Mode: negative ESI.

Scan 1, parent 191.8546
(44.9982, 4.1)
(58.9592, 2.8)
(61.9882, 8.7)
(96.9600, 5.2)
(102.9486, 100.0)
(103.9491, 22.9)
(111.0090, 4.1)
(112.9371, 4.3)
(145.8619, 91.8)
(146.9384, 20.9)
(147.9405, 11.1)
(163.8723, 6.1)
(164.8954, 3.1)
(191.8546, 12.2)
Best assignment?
Reads as inorganic or metal-containing ion. Confidence 0.80. RT 140 s. Collision energy 30.

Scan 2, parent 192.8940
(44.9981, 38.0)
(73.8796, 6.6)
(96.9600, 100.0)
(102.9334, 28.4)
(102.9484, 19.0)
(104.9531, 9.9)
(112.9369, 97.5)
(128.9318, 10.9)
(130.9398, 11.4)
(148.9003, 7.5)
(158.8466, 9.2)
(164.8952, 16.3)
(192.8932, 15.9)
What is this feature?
Reads as inorganic or metal-containing ion. Confidence 0.80. RT 141 s. Collision energy 30.

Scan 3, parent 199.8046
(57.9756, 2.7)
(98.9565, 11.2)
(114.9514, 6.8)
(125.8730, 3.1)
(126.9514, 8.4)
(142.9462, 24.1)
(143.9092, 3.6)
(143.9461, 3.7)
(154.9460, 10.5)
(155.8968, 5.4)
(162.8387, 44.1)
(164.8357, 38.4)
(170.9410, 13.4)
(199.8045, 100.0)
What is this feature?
Reads as inorganic or metal-containing ion. Confidence 0.80. RT 141 s. Collision energy 30.

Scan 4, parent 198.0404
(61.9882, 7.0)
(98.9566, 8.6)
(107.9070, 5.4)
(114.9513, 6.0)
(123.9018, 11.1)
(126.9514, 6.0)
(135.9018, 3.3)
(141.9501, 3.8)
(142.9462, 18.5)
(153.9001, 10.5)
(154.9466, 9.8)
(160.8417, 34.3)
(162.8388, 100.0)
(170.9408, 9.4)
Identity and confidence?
Reads as inorganic or metal-containing ion. Confidence 0.80. The spectrum may be mixed. RT 142 s. Collision energy 30.

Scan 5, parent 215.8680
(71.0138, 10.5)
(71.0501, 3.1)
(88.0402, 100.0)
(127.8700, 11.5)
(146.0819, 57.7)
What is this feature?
Reads as inorganic or metal-containing ion. This scan alone may not settle the call. Confidence 0.78. RT 142 s. Collision energy 30.

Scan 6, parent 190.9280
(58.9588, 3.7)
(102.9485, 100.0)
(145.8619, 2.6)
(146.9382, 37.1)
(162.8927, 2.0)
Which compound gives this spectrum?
Reads as inorganic or metal-containing ion. Confidence 0.80. RT 143 s. Collision energy 30.

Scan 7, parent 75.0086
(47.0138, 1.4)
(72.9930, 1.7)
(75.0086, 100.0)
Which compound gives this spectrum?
Ion formula C2H3O3-; adduct and structure open. Possibly formed in the source. RT 144 s. Collision energy 30.

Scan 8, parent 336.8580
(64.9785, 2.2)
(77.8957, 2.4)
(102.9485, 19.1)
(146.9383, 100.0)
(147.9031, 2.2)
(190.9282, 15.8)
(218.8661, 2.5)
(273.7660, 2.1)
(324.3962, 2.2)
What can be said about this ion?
Reads as inorganic or metal-containing ion. Confidence 0.80. RT 146 s. Collision energy 30.

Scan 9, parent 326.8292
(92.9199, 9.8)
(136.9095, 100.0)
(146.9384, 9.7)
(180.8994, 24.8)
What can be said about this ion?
Reads as inorganic or metal-containing ion. Confidence 0.80. RT 147 s. Collision energy 30.

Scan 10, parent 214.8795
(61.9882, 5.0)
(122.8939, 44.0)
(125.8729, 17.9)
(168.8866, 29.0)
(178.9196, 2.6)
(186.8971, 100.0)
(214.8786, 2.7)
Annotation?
Reads as inorganic or metal-containing ion. Confidence 0.80. RT 147 s. Collision energy 30.

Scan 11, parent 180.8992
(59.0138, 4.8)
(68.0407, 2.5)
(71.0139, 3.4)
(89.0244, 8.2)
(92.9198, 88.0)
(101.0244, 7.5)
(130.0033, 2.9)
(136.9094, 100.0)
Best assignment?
Reads as inorganic or metal-containing ion. Confidence 0.80. RT 148 s. Collision energy 30.

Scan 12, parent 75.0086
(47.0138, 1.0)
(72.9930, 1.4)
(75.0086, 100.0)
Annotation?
Ion formula C2H3O3-; adduct and structure open. Possibly formed in the source. RT 148 s. Collision energy 30.

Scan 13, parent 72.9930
(44.9982, 19.0) "CHO2- (loss of CO)"
(53.1763, 3.6)
(57.8051, 4.1)
(72.9930, 100.0) "precursor"
What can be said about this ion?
Ion formula C2HO3-; adduct and structure open. This scan alone may not settle the call. Confidence 0.98. RT 149 s. Collision energy 30.
Ranked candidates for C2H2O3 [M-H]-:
glyoxylate, O=CC(=O)O (0.37)
3-hydroxyoxiran-2-one, O=C1OC1O (0.03)
2,4-dioxabicyclo[1.1.0]butan-1-ol, OC12OC1O2 (0.03)
something else (0.57)

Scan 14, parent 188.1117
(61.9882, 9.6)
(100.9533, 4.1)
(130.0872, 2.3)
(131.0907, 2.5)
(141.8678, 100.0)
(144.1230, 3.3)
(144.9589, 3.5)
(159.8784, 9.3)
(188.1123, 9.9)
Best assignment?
Ion formula C8H15N2O3-; adduct and structure open. What was isolated is the M+1 isotope of that ion. The spectrum may be mixed. RT 151 s. Collision energy 30.

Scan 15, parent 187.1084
(61.9882, 3.5)
(73.0406, 13.6) "C2H5N2O-"
(114.0923, 1.2)
(125.0970, 1.5)
(130.0871, 54.2) "C6H12NO2- (loss of C2H3NO)"
(141.8678, 48.2)
(143.1186, 42.0) "C7H15N2O- (loss of CO2)"
(159.8784, 2.9)
(187.1085, 100.0) "precursor"
Which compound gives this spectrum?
[M-H]- of C8H16N2O3; a weak lead is Gly-Leu, CC(C)CC(NC(=O)CN)C(=O)O or something close to it. Confidence 0.59. RT 153 s. Collision energy 30.
Ranked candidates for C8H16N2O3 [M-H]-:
Gly-Leu, CC(C)CC(NC(=O)CN)C(=O)O (0.59)
Gly-Ile, CCC(C)C(NC(=O)CN)C(=O)O (0.09)
something else (0.32)

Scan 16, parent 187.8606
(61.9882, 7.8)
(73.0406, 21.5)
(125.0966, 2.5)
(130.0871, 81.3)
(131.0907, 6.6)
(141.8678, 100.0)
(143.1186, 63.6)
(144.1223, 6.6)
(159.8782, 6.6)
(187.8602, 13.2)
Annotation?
Reads as inorganic or metal-containing ion. This scan alone may not settle the call. Confidence 0.78. The spectrum may be mixed. RT 153 s. Collision energy 30.

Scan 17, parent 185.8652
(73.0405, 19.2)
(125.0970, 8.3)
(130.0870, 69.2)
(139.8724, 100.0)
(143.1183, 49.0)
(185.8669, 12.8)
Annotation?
Reads as inorganic or metal-containing ion. This scan alone may not settle the call. Confidence 0.78. RT 153 s. Collision energy 30.

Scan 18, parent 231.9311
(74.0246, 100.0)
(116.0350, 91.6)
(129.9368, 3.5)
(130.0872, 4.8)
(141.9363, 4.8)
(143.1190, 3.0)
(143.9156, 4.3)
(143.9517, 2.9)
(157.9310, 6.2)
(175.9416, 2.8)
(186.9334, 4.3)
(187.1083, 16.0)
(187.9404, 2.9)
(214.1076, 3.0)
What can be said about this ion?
Reads as inorganic or metal-containing ion. This scan alone may not settle the call. Confidence 0.78. The spectrum may be mixed. RT 154 s. Collision energy 30.

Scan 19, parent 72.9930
(44.9981, 17.9) "CHO2- (loss of CO)"
(45.4426, 3.4)
(57.7126, 3.7)
(63.5643, 3.3)
(63.6044, 3.3)
(72.9930, 100.0) "precursor"
Best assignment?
Ion formula C2HO3-; adduct and structure open. This scan alone may not settle the call. Confidence 0.98. RT 154 s. Collision energy 30.
Ranked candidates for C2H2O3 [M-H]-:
glyoxylate, O=CC(=O)O (0.37)
something else (0.63)

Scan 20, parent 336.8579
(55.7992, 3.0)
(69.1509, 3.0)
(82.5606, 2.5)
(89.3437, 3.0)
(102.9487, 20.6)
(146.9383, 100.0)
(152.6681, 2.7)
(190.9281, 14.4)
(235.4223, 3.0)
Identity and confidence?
Reads as inorganic or metal-containing ion. Confidence 0.80. RT 155 s. Collision energy 30.

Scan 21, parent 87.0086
(41.0033, 1.6) "C2HO- (loss of CH2O2)"
(43.0189, 6.2) "C2H3O- (loss of CO2)"
(87.0085, 100.0) "precursor"
Which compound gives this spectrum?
Ion formula C3H3O3-; adduct and structure open. Confidence 1.00. RT 155 s. Collision energy 30.

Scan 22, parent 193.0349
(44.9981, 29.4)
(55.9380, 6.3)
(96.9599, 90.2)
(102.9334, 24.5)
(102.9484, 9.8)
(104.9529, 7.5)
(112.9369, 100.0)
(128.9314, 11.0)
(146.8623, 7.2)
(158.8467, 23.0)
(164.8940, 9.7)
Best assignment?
Tentative composition C6H9O7-. Much of the strong signal is not assigned to this ion. The spectrum may be mixed. RT 155 s. Collision energy 30.

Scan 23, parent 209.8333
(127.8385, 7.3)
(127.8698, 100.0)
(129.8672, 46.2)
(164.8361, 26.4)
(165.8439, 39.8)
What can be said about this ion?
Reads as inorganic or metal-containing ion. Confidence 0.80. RT 157 s. Collision energy 30.

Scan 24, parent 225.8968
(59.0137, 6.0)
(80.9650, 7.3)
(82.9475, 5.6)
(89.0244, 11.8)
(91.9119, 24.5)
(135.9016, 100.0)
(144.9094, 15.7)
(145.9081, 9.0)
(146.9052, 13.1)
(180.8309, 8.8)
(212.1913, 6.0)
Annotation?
Reads as inorganic or metal-containing ion. Confidence 0.80. RT 157 s. Collision energy 30.

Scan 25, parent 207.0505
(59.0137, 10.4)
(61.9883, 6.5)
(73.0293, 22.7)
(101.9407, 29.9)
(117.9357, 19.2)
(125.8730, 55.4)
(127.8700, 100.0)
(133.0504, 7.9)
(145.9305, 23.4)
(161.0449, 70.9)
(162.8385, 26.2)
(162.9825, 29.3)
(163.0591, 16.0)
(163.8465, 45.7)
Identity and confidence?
Ion formula C7H11O7-; adduct and structure open. Much of the strong signal is not assigned to this ion. RT 158 s. Collision energy 30.

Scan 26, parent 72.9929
(40.1313, 3.5)
(43.3854, 3.4)
(44.9981, 20.5) "CHO2- (loss of CO)"
(68.7931, 3.6)
(72.9930, 100.0) "precursor"
Annotation?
Tentatively glyoxylate, O=CC(=O)O (C2H2O3, [M-H]-). This scan alone may not settle the call. Confidence 0.51. RT 159 s. Collision energy 30.
Ranked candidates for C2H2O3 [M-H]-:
glyoxylate, O=CC(=O)O (0.51)
2,4-dioxabicyclo[1.1.0]butan-1-ol, OC12OC1O2 (0.09)
3-hydroxyoxiran-2-one, O=C1OC1O (0.04)
dioxet-3-ol, Oc1coo1 (0.04)
something else (0.32)

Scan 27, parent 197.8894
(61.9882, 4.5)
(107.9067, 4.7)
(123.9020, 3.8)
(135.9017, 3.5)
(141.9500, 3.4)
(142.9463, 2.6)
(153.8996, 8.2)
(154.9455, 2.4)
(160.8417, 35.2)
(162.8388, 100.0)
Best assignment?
Reads as inorganic or metal-containing ion. Confidence 0.80. The spectrum may be mixed. RT 160 s. Collision energy 30.

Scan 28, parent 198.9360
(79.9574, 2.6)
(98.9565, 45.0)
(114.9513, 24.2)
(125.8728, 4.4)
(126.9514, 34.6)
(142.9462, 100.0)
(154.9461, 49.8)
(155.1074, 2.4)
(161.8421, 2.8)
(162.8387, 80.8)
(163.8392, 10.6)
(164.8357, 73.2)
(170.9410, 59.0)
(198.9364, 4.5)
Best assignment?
Reads as inorganic or metal-containing ion. Confidence 0.80. RT 160 s. Collision energy 30.

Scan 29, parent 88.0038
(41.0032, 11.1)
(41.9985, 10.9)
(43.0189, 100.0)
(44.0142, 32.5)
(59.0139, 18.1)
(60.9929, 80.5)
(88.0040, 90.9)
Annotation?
Precursor loses HCN to 60.9929, CO2 to 44.0142, CH2O2 to 41.9985. No formula scored well. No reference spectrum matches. RT 160 s. Collision energy 30.

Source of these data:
Sample origin: Mus musculus
Instrument: Thermo Orbitrap Exploris 120
Extract: 80% methanol-water
Dose: 12 mg/kg
Strain: C57BL/6J
Time: 8 weeks
Treatment: sodium fluoride (gavage)
Material: ileal contents
Project: High fluoride exposure disrupts the intestinal microbiota and induces intestinal barrier damage
Accession: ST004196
